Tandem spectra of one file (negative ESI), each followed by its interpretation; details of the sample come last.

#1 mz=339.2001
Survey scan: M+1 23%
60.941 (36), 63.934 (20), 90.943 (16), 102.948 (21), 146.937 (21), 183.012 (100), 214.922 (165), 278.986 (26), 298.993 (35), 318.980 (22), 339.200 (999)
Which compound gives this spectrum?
Tentative composition C19H31O3S-. This scan alone may not settle the call. It comes off at 2.2 min.

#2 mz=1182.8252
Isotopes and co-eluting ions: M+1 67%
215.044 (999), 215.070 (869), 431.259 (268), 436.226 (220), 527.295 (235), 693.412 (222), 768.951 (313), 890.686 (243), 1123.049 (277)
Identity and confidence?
Tentative composition C62H108N11O11-. Another ion of the same compound would help confirm this. It comes off at 2.1 min.
Assigned peaks: 215.070 C9H7N6O-

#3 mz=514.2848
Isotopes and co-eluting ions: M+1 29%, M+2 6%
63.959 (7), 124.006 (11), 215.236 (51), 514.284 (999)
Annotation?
Tentative composition C26H44NO7S-. It comes off at 1.3 min.

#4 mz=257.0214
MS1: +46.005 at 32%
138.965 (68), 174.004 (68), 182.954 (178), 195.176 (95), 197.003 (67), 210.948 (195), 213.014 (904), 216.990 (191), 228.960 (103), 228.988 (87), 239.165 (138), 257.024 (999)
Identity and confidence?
Likely nickel adduct ion: NiC6H16N2O3Cl-. It comes off at 1.5 min.

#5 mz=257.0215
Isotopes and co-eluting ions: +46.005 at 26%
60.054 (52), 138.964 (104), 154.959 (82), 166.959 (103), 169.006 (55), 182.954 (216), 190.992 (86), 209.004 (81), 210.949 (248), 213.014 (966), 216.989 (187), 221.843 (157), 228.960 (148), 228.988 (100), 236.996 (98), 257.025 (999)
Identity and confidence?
Likely nickel adduct ion: NiC6H16N2O3Cl-. It comes off at 2.0 min.

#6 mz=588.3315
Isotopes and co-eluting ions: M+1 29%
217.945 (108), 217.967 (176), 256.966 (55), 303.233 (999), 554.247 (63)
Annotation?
Likely the lipid LPC 20:4 (C28H50NO7P, [M+HCOO]-). It comes off at 2.2 min.
Assigned peaks: 303.233 C20H31O2-

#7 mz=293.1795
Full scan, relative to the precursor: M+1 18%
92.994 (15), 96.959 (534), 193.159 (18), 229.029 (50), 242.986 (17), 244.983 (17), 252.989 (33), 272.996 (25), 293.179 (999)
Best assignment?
Likely formula C14H30O4S ([M-H]-, ion C14H29O4S-). It comes off at 2.2 min.

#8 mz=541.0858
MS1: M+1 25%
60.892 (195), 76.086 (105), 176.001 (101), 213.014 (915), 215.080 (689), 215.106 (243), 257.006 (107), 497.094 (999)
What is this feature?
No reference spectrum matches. Candidate ion formulas, none certain: C30H16F3N2O3S- 0.23. It comes off at 1.4 min.

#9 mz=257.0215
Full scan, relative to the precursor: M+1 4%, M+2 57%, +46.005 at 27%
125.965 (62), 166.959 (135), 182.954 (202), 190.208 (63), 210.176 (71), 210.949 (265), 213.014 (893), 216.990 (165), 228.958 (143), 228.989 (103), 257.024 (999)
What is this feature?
Likely nickel adduct ion: NiC6H16N2O3Cl-. It comes off at 1.6 min.

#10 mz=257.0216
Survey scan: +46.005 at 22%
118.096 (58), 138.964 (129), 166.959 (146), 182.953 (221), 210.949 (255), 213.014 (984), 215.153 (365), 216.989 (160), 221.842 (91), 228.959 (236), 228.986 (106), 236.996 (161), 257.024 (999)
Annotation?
Likely nickel adduct ion: NiC6H16N2O3Cl-. It comes off at 2.2 min.

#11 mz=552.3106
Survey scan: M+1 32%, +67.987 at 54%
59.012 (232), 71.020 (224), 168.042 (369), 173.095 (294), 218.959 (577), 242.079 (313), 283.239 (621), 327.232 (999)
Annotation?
Tentative composition C29H47NO7P-. Another ion of the same compound would help confirm this. It comes off at 2.1 min.

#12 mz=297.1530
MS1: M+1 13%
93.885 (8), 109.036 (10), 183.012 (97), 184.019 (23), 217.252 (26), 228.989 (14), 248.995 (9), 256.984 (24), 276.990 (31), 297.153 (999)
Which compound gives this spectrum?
Tentative composition C16H25O3S-. This scan alone may not settle the call. It comes off at 1.7 min.

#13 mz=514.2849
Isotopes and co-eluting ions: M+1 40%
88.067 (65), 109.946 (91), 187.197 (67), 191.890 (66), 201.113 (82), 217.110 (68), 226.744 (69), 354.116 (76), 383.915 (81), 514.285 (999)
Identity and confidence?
Tentative composition C26H44NO7S-. It comes off at 1.5 min.

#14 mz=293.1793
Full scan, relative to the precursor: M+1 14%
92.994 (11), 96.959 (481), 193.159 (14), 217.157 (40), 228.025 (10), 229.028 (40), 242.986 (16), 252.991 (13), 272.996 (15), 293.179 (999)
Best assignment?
Likely formula C14H30O4S ([M-H]-, ion C14H29O4S-). It comes off at 1.5 min.

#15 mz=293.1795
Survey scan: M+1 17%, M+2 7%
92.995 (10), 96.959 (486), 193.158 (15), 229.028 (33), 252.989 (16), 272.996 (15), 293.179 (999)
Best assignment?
Likely formula C14H30O4S ([M-H]-, ion C14H29O4S-). It comes off at 1.8 min.

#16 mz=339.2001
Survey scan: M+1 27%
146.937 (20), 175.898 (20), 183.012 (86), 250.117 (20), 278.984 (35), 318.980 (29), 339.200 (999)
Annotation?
Tentative composition C19H31O3S-. This scan alone may not settle the call. It comes off at 1.8 min.

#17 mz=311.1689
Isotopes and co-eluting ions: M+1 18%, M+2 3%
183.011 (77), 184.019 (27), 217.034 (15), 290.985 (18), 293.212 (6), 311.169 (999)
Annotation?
Tentative composition C17H27O3S-. It comes off at 2.1 min.

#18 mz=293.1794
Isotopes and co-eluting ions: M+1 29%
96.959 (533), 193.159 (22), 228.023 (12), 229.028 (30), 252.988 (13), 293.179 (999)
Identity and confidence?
Likely formula C14H30O4S ([M-H]-, ion C14H29O4S-). It comes off at 1.6 min.

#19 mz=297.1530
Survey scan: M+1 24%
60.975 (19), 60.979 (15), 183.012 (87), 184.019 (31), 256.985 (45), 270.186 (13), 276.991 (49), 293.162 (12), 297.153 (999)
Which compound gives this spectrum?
Likely formula C16H26O3S ([M-H]-, ion C16H25O3S-). It comes off at 1.9 min.

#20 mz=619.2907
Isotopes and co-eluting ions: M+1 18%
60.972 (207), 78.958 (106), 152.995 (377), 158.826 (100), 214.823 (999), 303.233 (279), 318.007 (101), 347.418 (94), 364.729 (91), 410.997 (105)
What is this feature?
Tentative composition C29H48O12P-. Some main peaks are unassigned, so the spectrum may be mixed. It comes off at 1.9 min.

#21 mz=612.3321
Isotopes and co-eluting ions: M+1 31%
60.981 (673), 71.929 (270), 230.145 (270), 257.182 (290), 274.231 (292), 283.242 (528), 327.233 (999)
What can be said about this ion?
Likely the lipid LPC 22:6 (C30H50NO7P, [M+HCOO]-). It comes off at 2.1 min.

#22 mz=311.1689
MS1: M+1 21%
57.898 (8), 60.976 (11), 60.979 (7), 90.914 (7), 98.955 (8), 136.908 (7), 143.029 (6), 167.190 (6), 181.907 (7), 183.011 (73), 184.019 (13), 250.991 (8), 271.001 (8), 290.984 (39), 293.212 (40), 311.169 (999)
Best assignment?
Likely formula C17H28O3S ([M-H]-, ion C17H27O3S-). It comes off at 1.6 min.

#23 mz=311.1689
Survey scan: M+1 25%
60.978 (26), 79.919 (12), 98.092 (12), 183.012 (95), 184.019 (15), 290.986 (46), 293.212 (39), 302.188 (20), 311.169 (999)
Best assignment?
Likely formula C17H28O3S ([M-H]-, ion C17H27O3S-). It comes off at 1.4 min.

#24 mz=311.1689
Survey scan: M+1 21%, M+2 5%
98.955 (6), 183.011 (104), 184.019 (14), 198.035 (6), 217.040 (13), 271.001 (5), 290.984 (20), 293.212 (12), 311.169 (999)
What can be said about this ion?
Likely formula C17H28O3S ([M-H]-, ion C17H27O3S-). It comes off at 1.8 min.

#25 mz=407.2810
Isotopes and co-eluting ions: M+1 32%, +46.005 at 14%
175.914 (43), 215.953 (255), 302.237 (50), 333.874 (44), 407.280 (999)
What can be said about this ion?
Tentative composition C24H39O5-. It comes off at 1.3 min.

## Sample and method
Source: Mus musculus
Mass spectrometer: Thermo Q Exactive HF-X Orbitrap
Study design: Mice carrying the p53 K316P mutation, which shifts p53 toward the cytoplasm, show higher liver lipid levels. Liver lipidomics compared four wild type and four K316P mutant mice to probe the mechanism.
Strain: C57BL/6J
Method: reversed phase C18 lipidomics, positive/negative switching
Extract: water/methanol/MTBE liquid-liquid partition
Genotype: p53 K316P mutant
Material: liver
Study: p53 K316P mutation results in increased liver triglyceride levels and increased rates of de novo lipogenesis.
